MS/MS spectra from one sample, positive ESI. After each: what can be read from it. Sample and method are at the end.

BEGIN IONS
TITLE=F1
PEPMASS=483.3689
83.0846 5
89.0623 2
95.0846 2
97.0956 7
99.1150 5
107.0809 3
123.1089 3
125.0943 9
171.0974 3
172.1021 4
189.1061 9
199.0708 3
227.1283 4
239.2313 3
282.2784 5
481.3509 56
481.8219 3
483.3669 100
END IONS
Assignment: Best ion formula, uncertain: C28H51O6+. This scan alone may not settle the call. RT 7.6 min.

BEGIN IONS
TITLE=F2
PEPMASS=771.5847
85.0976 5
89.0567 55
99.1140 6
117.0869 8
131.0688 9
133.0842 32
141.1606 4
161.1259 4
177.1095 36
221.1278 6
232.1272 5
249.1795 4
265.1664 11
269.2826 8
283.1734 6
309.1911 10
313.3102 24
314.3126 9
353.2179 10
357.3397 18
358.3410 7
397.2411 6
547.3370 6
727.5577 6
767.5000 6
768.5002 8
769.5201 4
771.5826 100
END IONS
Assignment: Best ion formula, uncertain: C40H83O13+. This scan alone may not settle the call. RT 7.6 min.

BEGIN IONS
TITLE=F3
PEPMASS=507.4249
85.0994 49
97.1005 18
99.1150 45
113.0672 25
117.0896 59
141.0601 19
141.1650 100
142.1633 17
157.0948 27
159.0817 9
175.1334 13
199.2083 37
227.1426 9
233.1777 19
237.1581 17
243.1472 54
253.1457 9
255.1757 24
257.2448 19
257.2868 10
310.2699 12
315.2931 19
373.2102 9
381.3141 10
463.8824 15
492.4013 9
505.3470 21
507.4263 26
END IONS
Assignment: Best ion formula, uncertain: C28H59O7+. This scan alone may not settle the call. Some main peaks are unassigned, so the spectrum may be mixed. RT 7.6 min.

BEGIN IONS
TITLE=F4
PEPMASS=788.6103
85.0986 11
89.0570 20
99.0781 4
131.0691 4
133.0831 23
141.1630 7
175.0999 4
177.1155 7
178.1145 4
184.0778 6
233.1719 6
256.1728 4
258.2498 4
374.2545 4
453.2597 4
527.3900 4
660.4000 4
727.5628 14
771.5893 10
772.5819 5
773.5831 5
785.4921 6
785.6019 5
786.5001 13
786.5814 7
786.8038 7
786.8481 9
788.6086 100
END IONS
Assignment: Best ion formula, uncertain: C40H86NO13+. RT 7.6 min.

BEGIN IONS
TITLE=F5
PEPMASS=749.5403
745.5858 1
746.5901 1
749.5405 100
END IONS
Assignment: Best ion formula, uncertain: C38H78NaO12+. This ion alone may not settle the call. RT 7.6 min.

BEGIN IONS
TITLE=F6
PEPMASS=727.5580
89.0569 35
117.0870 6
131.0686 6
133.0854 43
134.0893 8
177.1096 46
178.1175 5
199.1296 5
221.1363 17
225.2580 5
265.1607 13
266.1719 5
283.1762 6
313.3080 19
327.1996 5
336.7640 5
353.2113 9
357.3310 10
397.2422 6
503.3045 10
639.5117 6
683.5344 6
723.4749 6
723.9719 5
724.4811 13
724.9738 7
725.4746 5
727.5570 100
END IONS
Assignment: Best ion formula, uncertain: C38H79O12+. This scan alone may not settle the call. RT 7.6 min.

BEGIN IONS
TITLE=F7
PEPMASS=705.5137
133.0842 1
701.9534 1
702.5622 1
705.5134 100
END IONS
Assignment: Best ion formula, uncertain: C37H74N2O8P+. This scan alone may not settle the call. RT 7.7 min.

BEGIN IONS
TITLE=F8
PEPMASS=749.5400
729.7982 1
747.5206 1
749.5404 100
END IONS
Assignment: Best ion formula, uncertain: C38H78NaO12+. This ion alone may not settle the call. RT 7.7 min.

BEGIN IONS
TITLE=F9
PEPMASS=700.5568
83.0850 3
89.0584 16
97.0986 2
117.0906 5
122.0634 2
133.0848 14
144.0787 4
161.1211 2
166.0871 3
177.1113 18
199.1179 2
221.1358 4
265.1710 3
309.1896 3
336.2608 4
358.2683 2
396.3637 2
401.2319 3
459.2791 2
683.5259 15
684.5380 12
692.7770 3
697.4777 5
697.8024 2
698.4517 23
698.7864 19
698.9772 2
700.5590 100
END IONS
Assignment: Best ion formula, uncertain: C36H78NO11+. This scan alone may not settle the call. RT 7.7 min.

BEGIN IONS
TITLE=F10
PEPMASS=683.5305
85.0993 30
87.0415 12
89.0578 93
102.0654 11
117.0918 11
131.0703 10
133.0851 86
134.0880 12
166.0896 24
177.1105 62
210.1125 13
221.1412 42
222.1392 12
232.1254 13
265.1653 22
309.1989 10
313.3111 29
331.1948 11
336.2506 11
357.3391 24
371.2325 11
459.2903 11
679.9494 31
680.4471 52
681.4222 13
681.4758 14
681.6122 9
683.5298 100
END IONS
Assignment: Best ion formula, uncertain: C36H75O11+. This scan alone may not settle the call. RT 7.7 min.

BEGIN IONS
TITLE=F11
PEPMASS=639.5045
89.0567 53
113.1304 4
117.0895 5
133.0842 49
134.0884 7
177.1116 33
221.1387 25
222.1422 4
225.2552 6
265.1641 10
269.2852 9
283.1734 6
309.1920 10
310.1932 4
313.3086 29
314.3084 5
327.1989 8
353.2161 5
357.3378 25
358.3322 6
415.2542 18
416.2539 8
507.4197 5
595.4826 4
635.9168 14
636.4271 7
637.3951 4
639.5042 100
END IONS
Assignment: Best ion formula, uncertain: C34H71O10+. This scan alone may not settle the call. RT 7.7 min.

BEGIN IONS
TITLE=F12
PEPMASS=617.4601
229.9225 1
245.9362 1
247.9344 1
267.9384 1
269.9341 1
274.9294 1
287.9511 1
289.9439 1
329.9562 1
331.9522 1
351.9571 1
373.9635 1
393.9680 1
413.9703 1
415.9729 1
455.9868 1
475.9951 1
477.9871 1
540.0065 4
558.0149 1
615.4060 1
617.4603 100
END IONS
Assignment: Best ion formula, uncertain: C32H66NaO9+. This ion alone may not settle the call. RT 7.7 min.

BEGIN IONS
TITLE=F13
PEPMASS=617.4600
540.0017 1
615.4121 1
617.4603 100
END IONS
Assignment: Best ion formula, uncertain: C32H66NaO9+. This ion alone may not settle the call. RT 7.7 min.

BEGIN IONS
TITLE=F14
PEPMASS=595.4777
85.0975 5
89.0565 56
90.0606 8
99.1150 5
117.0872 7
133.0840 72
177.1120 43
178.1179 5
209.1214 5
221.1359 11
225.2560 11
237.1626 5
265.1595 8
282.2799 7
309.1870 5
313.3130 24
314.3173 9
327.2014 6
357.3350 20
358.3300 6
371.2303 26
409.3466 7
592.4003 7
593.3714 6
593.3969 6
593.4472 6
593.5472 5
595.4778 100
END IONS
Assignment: Best ion formula, uncertain: C32H67O9+. This scan alone may not settle the call. RT 7.7 min.

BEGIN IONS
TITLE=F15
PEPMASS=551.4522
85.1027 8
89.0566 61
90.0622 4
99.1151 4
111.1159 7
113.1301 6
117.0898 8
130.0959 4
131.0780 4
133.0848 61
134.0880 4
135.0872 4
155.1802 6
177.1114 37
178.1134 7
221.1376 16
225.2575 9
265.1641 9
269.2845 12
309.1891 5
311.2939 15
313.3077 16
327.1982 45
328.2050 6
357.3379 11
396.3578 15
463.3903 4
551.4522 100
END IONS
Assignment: Composition C30H63O8+; not identified further. This scan alone may not settle the call. RT 7.7 min.
